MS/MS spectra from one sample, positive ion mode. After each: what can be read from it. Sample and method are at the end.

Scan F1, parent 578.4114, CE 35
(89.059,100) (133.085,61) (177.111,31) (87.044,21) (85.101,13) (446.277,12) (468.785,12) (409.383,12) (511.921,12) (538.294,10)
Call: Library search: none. Formula: undetermined. The spectrum may be mixed. Retention time: 3.8 min.

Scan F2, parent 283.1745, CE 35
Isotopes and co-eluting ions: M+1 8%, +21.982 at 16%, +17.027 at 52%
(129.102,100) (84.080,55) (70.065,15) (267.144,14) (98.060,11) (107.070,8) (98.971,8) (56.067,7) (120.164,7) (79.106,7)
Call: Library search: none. Formula: undetermined. Retention time: 3.8 min.

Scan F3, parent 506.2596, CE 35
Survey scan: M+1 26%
(136.075,100)[C8H10NO+] (195.112,27)[C10H15N2O2+] (223.107,24)[C11H15N2O3+] (89.059,22) (429.213,15) (447.223,12)[C22H31N4O6+ (loss of C2H5NO)] (133.085,12) (86.096,10)[C5H12N+] (178.086,9)[C10H12NO2+] (197.128,9)[C10H17N2O2+] (251.102,9)[C12H15N2O4+] (457.207,7)[C23H29N4O6+ (loss of CH7NO)] (73.028,6)[C3H5O2+] (312.154,6)[C14H22N3O5+ (loss of C10H14N2O2)] (225.122,6)[C11H17N2O3+] (506.262,5)[C24H36N5O7+ (precursor)] (475.218,4) (112.070,4)
Call: Best ion formula, uncertain: C24H36N5O7+. Estimated probability 0.54. Retention time: 3.9 min.

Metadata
Source: Homo sapiens
MS platform: Obitrap ID-X Tribrid
Study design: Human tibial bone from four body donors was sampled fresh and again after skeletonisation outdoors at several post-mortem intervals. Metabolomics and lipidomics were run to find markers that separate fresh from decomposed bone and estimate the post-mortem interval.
Sample: clinical group: deceased body donor; material: tibial bone; decomposition stage: Skeletonised; time: 834 days post-mortem; method: HILIC, positive ESI, metabolomics
Data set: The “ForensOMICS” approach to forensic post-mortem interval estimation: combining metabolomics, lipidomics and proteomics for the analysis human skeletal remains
